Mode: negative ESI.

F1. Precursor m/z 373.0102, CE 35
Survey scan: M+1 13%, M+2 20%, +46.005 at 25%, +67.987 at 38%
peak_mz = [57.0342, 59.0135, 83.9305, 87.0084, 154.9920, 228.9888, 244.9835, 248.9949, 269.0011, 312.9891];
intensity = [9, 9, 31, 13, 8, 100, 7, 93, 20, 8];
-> No formula scored well. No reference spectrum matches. RT 15.3 min.

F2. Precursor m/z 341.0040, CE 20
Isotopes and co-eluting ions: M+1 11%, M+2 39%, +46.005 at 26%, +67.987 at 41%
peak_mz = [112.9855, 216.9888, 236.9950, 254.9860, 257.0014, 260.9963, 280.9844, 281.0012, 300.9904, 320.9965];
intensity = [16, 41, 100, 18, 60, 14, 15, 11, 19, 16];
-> Neutral losses: HF to 320.9965. No formula scored well. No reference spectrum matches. RT 15.5 min.

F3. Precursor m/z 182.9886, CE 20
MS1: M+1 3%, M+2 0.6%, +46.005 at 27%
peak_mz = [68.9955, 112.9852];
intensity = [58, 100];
ion = ["CF3-", "C2F3O2-"]
-> Composition C3HF6O2-; not identified further. (p = 0.99). RT 16.0 min.

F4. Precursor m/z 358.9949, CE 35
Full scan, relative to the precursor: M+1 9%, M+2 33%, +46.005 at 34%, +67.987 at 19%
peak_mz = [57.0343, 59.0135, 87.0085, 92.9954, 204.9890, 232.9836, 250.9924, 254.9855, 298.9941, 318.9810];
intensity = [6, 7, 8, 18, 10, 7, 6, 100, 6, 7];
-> Likely inorganic or metal-containing ion. This scan alone may not settle the call. (p = 0.78). RT 15.4 min.

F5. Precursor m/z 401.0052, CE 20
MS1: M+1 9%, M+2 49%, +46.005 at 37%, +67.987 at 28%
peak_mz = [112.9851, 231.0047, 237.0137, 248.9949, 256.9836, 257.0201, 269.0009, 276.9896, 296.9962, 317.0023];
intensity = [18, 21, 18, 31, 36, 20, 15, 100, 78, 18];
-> No formula scored well. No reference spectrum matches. RT 15.8 min.

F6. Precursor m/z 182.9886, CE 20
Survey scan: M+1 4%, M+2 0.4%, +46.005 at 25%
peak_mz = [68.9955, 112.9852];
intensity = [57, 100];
ion = ["CF3-", "C2F3O2-"]
-> Composition C3HF6O2-; not identified further. (p = 0.99). RT 15.6 min.

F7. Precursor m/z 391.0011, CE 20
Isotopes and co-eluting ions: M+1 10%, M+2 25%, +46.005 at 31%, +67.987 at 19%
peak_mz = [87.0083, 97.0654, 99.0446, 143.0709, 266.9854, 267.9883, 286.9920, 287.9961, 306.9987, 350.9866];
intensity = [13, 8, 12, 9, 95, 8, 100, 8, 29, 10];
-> No formula scored well. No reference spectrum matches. RT 15.4 min.

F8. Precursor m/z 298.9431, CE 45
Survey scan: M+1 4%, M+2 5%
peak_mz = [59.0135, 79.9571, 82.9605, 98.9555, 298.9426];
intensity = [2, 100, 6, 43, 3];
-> Likely inorganic or metal-containing ion. (p = 0.80). RT 15.7 min.

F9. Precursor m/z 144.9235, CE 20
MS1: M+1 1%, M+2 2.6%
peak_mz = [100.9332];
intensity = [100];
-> Likely inorganic or metal-containing ion. This scan alone may not settle the call. (p = 0.78). RT 15.8 min.

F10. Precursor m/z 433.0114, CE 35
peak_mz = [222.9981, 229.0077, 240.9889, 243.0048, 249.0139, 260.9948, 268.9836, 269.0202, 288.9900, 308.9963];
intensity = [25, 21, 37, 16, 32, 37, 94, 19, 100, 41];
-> Likely metal adduct ion. (p = 0.56) The spectrum may be mixed. RT 15.6 min.

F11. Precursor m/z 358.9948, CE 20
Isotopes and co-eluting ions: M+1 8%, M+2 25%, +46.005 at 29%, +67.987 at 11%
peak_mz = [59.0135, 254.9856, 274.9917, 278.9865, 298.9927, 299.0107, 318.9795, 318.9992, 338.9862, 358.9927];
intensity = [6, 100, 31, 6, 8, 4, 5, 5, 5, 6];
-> Ranked ion formulas (unconfirmed): C15H7ClF3O5- (score 0.22, explains 60%). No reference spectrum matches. RT 15.6 min.

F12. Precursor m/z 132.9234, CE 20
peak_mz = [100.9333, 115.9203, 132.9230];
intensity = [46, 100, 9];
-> Likely inorganic or metal-containing ion. (p = 0.80). RT 16.0 min.

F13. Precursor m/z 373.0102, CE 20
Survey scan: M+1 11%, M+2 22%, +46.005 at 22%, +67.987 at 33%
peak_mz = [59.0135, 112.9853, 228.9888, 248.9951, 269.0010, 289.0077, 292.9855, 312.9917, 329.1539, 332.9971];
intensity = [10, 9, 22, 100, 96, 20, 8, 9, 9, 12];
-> No formula scored well. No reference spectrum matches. RT 15.5 min.

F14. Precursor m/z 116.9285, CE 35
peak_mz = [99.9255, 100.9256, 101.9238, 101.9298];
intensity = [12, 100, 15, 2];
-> Likely inorganic or metal-containing ion. (p = 0.80). RT 16.0 min.

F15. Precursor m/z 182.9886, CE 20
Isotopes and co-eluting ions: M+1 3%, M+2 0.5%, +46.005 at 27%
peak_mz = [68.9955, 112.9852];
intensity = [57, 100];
ion = ["CF3-", "C2F3O2-"]
-> Composition C3HF6O2-; not identified further. Class: Organooxygen compounds. (p = 0.99). RT 15.7 min.

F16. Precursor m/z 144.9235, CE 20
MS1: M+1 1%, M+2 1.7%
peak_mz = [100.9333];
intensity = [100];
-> Likely inorganic or metal-containing ion. This scan alone may not settle the call. (p = 0.78). RT 15.8 min.

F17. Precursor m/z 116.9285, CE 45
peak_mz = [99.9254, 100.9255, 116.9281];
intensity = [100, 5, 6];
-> Likely inorganic or metal-containing ion. This scan alone may not settle the call. (p = 0.78). RT 15.8 min.

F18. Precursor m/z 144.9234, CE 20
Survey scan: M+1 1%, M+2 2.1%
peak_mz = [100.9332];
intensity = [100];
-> Likely inorganic or metal-containing ion. This scan alone may not settle the call. (p = 0.78). RT 15.7 min.

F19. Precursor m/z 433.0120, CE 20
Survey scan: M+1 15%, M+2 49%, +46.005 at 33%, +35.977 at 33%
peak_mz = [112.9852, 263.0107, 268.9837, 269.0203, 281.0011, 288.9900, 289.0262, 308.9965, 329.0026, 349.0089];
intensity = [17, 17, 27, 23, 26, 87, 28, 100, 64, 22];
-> No formula scored well. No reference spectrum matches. RT 16.2 min.

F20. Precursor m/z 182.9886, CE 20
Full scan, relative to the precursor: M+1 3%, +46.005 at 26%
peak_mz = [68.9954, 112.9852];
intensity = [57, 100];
ion = ["CF3-", "C2F3O2-"]
-> Composition C3HF6O2-; not identified further. (p = 0.99). RT 15.8 min.

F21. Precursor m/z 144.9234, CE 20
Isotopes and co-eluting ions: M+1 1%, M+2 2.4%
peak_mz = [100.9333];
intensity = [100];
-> Likely inorganic or metal-containing ion. (p = 0.80). RT 15.9 min.

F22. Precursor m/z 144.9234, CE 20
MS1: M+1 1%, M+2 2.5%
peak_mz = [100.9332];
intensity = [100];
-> Likely inorganic or metal-containing ion. This scan alone may not settle the call. (p = 0.78). RT 15.6 min.

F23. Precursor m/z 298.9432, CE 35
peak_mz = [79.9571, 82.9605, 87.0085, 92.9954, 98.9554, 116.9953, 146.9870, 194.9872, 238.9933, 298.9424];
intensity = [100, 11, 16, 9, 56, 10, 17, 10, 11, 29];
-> No formula scored well. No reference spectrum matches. RT 15.4 min.

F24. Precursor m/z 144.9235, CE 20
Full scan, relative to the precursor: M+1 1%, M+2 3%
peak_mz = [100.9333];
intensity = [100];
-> Likely inorganic or metal-containing ion. This scan alone may not settle the call. (p = 0.78). RT 16.1 min.

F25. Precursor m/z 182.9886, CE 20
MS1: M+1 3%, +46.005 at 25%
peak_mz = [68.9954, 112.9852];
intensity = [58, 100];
ion = ["CF3-", "C2F3O2-"]
-> Composition C3HF6O2-; not identified further. (p = 0.99). RT 15.5 min.

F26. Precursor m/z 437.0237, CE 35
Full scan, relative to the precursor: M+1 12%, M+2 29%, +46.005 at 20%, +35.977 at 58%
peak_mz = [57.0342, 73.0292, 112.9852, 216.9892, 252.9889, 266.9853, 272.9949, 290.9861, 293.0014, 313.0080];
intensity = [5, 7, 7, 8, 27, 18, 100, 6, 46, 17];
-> No formula scored well. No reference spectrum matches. RT 15.7 min.

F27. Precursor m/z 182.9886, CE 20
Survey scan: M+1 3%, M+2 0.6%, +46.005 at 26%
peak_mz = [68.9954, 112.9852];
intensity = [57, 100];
ion = ["CF3-", "C2F3O2-"]
-> Composition C3HF6O2-; not identified further. (p = 0.99). RT 15.3 min.

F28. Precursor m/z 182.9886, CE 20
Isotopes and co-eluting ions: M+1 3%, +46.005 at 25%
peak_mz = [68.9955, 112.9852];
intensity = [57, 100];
ion = ["CF3-", "C2F3O2-"]
-> Composition C3HF6O2-; not identified further. Class: Organooxygen compounds. (p = 0.99). RT 15.6 min.

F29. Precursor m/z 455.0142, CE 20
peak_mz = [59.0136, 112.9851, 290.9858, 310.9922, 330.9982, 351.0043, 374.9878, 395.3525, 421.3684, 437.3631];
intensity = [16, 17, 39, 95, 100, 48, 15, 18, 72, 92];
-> No formula scored well. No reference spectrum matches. The spectrum may be mixed. RT 15.7 min.

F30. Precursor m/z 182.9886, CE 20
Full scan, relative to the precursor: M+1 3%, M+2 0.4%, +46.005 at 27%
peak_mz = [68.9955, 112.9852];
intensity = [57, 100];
ion = ["CF3-", "C2F3O2-"]
-> Composition C3HF6O2-; not identified further. (p = 0.92). RT 16.0 min.

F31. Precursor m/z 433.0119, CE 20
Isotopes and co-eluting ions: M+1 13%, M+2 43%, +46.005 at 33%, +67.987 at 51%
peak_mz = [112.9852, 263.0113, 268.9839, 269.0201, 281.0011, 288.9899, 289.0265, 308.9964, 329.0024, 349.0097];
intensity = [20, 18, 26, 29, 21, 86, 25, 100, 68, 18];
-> No formula scored well. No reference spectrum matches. RT 15.7 min.

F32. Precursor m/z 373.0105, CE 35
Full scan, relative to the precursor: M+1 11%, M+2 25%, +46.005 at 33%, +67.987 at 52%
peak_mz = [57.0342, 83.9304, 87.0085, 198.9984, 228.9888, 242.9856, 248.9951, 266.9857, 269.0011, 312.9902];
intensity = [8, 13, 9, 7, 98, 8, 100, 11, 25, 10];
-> No formula scored well. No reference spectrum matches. RT 15.9 min.

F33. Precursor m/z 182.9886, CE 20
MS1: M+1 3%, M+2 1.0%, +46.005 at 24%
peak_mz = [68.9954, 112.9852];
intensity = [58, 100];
ion = ["CF3-", "C2F3O2-"]
-> Best ion formula, uncertain: C3HF6O2-. (p = 0.83). RT 16.1 min.

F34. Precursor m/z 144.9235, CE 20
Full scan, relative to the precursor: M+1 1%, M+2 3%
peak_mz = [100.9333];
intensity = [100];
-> Likely inorganic or metal-containing ion. This scan alone may not settle the call. (p = 0.78). RT 16.0 min.

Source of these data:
Organism: Homo sapiens
MS platform: Thermo Orbitrap Fusion Lumos Tribrid
Preparation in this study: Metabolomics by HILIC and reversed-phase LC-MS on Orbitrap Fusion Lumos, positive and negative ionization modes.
Run details: health: leukemia, short-term responder to CD19 CAR T therapy; treatment: rapamycin (mTOR inhibitor); material: CAR-T cells; method: reversed-phase negative mode; outcome: Short term responders
Title: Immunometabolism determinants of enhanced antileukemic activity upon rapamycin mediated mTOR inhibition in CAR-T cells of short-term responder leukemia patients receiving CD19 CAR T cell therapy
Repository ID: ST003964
